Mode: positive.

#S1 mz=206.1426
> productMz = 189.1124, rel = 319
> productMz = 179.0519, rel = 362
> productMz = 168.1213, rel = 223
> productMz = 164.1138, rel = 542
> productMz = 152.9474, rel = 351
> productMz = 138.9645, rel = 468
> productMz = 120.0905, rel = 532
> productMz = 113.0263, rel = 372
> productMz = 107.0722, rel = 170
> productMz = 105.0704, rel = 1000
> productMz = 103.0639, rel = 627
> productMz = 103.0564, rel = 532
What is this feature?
Tentatively Phenformin, N=C(N)N=C(N)NCCc1ccccc1 or a related isomer (C10H15N5, [M+H]+). Much of the strong signal is not assigned to this ion. Retention time: 2.6 min.

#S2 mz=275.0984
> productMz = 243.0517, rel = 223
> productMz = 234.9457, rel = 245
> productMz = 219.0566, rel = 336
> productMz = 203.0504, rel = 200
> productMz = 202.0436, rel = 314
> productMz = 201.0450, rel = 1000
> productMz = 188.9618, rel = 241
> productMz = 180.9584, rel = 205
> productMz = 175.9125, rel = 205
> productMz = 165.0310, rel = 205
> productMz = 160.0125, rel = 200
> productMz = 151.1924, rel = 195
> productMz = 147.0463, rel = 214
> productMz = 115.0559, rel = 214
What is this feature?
Reads as calcium adduct ion (CaC14H19O3+). This scan alone may not settle the call. Confidence 0.66. Retention time: 3.3 min.

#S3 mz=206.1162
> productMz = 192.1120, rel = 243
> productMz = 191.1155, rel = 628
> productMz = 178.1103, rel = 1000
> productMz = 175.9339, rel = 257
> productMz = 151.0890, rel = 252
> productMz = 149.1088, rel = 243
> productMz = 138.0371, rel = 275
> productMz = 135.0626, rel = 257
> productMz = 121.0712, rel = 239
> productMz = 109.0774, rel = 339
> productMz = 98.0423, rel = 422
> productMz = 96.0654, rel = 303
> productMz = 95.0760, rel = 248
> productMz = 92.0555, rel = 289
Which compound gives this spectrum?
Ion formula probably C12H16NO2+. Possibly formed in the source. Much of the strong signal is not assigned to this ion. Retention time: 3.5 min.

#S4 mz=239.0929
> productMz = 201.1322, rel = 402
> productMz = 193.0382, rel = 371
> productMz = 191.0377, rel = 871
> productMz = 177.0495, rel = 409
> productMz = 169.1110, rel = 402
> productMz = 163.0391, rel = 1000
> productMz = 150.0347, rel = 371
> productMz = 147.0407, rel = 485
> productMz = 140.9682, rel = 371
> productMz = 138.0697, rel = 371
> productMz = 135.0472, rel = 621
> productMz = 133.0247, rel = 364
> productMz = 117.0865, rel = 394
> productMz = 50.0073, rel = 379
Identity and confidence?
Ion formula probably C12H15O5+. This scan alone may not settle the call. Much of the strong signal is not assigned to this ion. Retention time: 3.7 min.

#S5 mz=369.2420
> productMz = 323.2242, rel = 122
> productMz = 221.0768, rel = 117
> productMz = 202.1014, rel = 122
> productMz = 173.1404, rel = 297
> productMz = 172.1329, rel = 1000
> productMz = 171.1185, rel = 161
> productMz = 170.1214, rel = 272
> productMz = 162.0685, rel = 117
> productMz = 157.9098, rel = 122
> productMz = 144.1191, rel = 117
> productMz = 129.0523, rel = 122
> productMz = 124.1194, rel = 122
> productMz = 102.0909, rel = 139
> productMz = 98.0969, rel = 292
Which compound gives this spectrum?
Tentatively Perindopril, CCCC(NC(C)C(=O)N1C(C(=O)O)CC2CCCCC21)C(=O)OCC or a related isomer (C19H32N2O5, [M+H]+). Confidence 0.58. Retention time: 3.7 min.
Chance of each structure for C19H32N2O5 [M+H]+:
  0.58 Perindopril, CCCC(NC(C)C(=O)N1C(C(=O)O)CC2CCCCC21)C(=O)OCC
  0.42 none of these
Fragment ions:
  m/z 172.1329 C9H18NO2+ (loss of C10H15NO3)
  m/z 102.0909 C5H12NO+
  m/z 98.0969 C6H12N+

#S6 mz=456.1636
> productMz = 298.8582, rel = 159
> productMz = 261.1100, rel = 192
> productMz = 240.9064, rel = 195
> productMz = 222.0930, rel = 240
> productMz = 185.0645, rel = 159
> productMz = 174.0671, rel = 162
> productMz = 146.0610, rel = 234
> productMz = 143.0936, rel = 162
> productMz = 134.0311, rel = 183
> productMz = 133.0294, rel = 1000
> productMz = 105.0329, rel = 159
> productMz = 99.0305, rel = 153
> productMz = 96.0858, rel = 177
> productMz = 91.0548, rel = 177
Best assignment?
Ion formula probably C28H26NO3S+. Another ion of the same compound would help confirm this. Confidence 0.86. Retention time: 3.9 min.
Fragment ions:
  m/z 185.0645 C9H13O2S+
  m/z 146.0610 C9H8NO+
  m/z 133.0294 C8H5O2+
  m/z 105.0329 C7H5O+
  m/z 91.0548 C7H7+

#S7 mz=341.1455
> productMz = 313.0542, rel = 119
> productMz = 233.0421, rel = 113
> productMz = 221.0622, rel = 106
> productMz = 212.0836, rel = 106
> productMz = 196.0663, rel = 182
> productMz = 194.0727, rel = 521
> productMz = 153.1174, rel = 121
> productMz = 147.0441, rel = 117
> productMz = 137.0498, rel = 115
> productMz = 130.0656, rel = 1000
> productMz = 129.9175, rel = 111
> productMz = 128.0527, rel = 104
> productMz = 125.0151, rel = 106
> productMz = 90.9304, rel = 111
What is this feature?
Likely OC1(c2ccc(Cl)cc2)CCN(Cc2c[nH]c3ccccc23)CC1 or a close isomer (C20H21ClN2O, [M+H]+). This scan alone may not settle the call. Confidence 0.75. Retention time: 4.0 min.
Chance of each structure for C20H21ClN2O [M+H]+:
  0.45 OC1(c2ccc(Cl)cc2)CCN(Cc2c[nH]c3ccccc23)CC1
  0.08 3-(4-chlorophenyl)-1-(1H-indol-3-ylmethyl)piperidin-3-ol, OC1(c2ccc(Cl)cc2)CCCN(Cc2c[nH]c3ccccc23)C1
  0.07 4-(2-chlorophenyl)-1-(1H-indol-3-ylmethyl)piperidin-4-ol, OC1(c2ccccc2Cl)CCN(Cc2c[nH]c3ccccc23)CC1
  0.04 4-(3-chlorophenyl)-1-(1H-indol-3-ylmethyl)piperidin-4-ol, OC1(c2cccc(Cl)c2)CCN(Cc2c[nH]c3ccccc23)CC1
  0.36 none of these
Fragment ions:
  m/z 212.0836 C11H15ClNO+ (loss of C9H7N)
  m/z 194.0727 C11H13ClN+ (loss of C9H9NO)
  m/z 130.0656 C9H8N+
  m/z 125.0151 C7H6Cl+

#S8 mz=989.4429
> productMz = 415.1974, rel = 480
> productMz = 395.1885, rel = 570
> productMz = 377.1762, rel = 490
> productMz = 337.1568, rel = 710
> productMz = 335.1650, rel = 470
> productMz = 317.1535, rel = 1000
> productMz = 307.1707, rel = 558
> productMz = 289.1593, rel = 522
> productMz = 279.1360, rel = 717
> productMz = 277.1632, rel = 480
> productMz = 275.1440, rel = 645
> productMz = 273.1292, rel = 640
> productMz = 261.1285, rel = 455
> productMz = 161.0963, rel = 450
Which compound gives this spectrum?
Ion formula probably C52H65F4O14+. Another ion of the same compound would help confirm this. Confidence 0.54. Retention time: 5.1 min.

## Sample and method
Mass spectrometer: maXis
Study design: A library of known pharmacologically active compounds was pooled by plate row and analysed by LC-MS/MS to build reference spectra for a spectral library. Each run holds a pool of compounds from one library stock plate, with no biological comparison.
Run type: standard
Dose: 10 µM
Extract: methanol
Title: NIH Pharmacologically Active Library
